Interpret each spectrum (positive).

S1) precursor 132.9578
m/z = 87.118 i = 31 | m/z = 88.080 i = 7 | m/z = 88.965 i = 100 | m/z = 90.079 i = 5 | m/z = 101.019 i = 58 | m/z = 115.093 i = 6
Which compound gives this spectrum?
Likely inorganic or metal-containing ion. This scan alone may not settle the call. Confidence 0.69. Retention 508 s.

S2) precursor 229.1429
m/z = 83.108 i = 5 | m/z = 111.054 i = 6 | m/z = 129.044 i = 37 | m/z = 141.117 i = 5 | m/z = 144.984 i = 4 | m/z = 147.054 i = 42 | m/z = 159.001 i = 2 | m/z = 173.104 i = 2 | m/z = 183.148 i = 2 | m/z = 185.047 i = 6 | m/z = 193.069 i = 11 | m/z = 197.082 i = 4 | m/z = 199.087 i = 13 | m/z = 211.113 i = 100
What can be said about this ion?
Ion formula C12H21O4+; adduct and structure open. This scan alone may not settle the call. Some main peaks are unassigned, so the spectrum may be mixed. Retention 508 s.

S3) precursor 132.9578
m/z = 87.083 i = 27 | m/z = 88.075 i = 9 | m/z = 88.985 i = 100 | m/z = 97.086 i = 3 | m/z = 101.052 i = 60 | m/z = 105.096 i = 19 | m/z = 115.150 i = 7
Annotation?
Likely inorganic or metal-containing ion. This scan alone may not settle the call. Confidence 0.68. Retention 509 s.

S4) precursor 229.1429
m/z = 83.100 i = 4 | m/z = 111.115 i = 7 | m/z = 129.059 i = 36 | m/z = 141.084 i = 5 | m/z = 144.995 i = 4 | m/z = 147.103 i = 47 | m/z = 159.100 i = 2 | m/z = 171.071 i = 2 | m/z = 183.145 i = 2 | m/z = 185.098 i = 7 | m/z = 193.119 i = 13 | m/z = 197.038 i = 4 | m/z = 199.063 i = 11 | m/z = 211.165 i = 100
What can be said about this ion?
Best ion formula, uncertain: C12H21O4+. This scan alone may not settle the call. Some main peaks are unassigned, so the spectrum may be mixed. Retention 510 s.

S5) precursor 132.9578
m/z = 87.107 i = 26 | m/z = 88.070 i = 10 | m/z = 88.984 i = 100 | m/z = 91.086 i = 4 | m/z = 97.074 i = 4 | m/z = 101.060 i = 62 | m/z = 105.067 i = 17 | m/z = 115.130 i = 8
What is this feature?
Likely inorganic or metal-containing ion. This scan alone may not settle the call. Confidence 0.70. Retention 510 s.

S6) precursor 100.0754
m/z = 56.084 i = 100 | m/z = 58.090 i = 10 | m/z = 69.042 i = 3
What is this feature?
Best ion formula, uncertain: C5H10NO+. This scan alone may not settle the call. Retention 510 s.

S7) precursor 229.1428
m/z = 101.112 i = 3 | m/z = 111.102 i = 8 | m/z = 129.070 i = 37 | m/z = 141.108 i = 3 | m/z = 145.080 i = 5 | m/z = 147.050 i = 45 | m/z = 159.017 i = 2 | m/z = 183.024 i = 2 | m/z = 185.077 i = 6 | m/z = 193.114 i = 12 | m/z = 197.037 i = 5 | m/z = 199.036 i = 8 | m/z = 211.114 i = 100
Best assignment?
Best ion formula, uncertain: C12H21O4+. This scan alone may not settle the call. Some main peaks are unassigned, so the spectrum may be mixed. Retention 511 s.

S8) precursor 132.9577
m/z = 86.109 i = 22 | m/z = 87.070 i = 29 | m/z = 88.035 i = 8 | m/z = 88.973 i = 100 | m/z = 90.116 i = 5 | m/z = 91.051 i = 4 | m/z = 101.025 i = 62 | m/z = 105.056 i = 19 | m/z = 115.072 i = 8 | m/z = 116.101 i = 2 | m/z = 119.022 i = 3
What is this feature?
Likely inorganic or metal-containing ion. This scan alone may not settle the call. Confidence 0.74. Retention 511 s.

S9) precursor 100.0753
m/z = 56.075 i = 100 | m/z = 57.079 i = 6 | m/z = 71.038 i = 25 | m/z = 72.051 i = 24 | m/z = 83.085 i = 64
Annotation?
Best ion formula, uncertain: C5H10NO+. Some main peaks are unassigned, so the spectrum may be mixed. Retention 512 s.

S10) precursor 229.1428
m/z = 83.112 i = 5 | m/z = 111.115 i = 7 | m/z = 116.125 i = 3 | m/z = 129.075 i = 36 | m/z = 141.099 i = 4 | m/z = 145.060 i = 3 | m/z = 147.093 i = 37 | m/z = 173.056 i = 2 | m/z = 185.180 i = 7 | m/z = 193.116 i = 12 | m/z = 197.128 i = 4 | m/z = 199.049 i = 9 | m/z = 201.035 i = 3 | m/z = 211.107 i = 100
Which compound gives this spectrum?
Best ion formula, uncertain: C12H21O4+. This scan alone may not settle the call. Some main peaks are unassigned, so the spectrum may be mixed. Retention 512 s.

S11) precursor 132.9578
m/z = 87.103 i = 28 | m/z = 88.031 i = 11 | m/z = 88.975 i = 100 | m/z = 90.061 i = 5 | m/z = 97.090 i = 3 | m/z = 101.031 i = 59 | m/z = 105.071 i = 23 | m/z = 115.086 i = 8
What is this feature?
Likely inorganic or metal-containing ion. This scan alone may not settle the call. Confidence 0.71. Retention 512 s.

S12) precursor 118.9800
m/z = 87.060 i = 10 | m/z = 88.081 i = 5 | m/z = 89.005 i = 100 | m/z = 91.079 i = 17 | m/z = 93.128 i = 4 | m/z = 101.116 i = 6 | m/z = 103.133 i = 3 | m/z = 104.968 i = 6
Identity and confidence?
Likely inorganic or metal-containing ion. This scan alone may not settle the call. Confidence 0.78. Retention 512 s.

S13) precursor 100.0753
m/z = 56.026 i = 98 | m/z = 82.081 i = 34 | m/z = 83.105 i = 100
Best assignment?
Best ion formula, uncertain: C5H10NO+. Some main peaks are unassigned, so the spectrum may be mixed. Retention 513 s.

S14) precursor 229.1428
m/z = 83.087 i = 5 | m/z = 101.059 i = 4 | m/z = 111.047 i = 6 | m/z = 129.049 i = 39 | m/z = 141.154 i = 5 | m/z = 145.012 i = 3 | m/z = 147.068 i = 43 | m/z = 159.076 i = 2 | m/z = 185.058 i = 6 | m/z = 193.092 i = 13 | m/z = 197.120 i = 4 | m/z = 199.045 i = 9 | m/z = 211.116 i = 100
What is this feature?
Ion formula C12H21O4+; adduct and structure open. This scan alone may not settle the call. Some main peaks are unassigned, so the spectrum may be mixed. Retention 513 s.

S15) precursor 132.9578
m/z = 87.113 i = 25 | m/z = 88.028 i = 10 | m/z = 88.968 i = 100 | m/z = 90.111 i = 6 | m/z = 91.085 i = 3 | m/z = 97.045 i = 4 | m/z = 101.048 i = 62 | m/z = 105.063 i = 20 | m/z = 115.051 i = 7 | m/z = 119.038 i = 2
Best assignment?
Likely inorganic or metal-containing ion. This scan alone may not settle the call. Confidence 0.71. Retention 513 s.

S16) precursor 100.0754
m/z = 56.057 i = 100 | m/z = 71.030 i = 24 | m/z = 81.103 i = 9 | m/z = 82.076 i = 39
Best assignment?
Best ion formula, uncertain: C5H10NO+. This scan alone may not settle the call. Some main peaks are unassigned, so the spectrum may be mixed. Retention 514 s.

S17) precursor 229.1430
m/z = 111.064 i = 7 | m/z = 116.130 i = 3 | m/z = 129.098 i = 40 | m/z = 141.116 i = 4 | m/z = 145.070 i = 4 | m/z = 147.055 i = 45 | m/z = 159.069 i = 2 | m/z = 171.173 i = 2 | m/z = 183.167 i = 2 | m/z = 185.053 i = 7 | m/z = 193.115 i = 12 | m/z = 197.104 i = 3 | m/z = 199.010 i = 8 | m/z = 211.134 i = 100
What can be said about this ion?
Ion C12H21O4+, likely [M+H]+ of C12H20O4; structure open. Confidence 0.74. Retention 514 s.
Annotated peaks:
  211.134 C12H19O3+ loss of H2O

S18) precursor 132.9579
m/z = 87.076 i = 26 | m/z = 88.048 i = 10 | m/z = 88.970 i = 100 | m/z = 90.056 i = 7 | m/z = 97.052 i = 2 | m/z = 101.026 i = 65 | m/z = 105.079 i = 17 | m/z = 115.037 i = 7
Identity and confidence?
Likely inorganic or metal-containing ion. This scan alone may not settle the call. Confidence 0.73. Retention 514 s.

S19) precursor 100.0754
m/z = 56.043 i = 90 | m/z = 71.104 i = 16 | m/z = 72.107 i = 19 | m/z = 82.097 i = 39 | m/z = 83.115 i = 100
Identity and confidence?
Ion formula C5H10NO+; adduct and structure open. This scan alone may not settle the call. Some main peaks are unassigned, so the spectrum may be mixed. Retention 515 s.

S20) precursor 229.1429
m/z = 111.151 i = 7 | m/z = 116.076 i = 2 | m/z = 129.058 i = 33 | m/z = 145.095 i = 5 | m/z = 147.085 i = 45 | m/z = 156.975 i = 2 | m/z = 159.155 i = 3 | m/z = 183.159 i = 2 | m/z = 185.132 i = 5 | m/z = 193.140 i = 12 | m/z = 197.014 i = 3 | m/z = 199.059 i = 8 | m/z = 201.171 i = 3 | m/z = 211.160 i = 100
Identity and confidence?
Best ion formula, uncertain: C12H21O4+. This scan alone may not settle the call. Some main peaks are unassigned, so the spectrum may be mixed. Retention 515 s.

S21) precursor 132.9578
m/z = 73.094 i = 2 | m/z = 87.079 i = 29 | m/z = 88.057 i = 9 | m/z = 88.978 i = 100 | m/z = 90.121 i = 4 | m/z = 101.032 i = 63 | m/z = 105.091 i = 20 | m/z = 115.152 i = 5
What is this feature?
Likely inorganic or metal-containing ion. This scan alone may not settle the call. Confidence 0.68. Retention 515 s.

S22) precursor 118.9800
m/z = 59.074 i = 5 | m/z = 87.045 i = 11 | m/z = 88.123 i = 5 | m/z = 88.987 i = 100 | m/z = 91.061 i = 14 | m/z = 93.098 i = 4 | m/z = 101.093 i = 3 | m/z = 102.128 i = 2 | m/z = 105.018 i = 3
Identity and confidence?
Likely inorganic or metal-containing ion. This scan alone may not settle the call. Confidence 0.78. Retention 515 s.

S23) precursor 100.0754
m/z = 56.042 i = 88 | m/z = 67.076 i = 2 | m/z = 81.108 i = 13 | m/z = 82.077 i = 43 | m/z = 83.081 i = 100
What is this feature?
Ion formula C5H10NO+; adduct and structure open. This scan alone may not settle the call. Some main peaks are unassigned, so the spectrum may be mixed. Retention 516 s.

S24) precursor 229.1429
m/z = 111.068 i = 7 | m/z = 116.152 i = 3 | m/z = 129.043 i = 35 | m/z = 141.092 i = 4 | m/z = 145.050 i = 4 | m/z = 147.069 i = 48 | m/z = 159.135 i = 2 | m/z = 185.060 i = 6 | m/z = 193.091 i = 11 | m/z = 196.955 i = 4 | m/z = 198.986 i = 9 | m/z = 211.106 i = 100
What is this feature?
Ion formula C12H21O4+; adduct and structure open. This scan alone may not settle the call. Some main peaks are unassigned, so the spectrum may be mixed. Retention 516 s.

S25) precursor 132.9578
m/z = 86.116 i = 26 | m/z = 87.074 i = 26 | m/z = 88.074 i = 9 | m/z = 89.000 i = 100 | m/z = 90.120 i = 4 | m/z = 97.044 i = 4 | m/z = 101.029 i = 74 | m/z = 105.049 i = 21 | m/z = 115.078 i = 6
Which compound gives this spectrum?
Likely inorganic or metal-containing ion. This scan alone may not settle the call. Confidence 0.68. Retention 516 s.

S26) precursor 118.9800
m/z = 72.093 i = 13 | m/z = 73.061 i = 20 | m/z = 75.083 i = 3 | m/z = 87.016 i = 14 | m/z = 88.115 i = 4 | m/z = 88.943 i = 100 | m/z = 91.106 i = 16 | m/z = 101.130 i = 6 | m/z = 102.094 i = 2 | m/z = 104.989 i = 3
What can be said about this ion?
Likely inorganic or metal-containing ion. This scan alone may not settle the call. Confidence 0.78. Retention 516 s.

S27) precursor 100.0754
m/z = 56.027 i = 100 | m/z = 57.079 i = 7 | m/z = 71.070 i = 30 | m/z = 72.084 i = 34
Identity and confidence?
Best ion formula, uncertain: C5H10NO+. Confidence 0.53. Retention 517 s.

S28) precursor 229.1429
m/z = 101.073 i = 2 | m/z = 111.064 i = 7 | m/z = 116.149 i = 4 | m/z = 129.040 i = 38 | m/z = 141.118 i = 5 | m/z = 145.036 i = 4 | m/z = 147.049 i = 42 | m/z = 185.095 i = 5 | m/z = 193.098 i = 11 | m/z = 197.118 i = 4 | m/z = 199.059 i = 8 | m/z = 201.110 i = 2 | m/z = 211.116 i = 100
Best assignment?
Best ion formula, uncertain: C12H21O4+. This scan alone may not settle the call. Some main peaks are unassigned, so the spectrum may be mixed. Retention 517 s.

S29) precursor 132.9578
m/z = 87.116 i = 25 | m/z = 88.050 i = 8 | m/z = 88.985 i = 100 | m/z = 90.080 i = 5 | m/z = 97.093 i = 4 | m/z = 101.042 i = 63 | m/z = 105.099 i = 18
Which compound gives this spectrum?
Likely inorganic or metal-containing ion. This scan alone may not settle the call. Confidence 0.62. Retention 517 s.

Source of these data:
MS platform: LTQ Orbitrap Velos (Thermo Scientific)
Sample: run type: pooled QC
Dataset: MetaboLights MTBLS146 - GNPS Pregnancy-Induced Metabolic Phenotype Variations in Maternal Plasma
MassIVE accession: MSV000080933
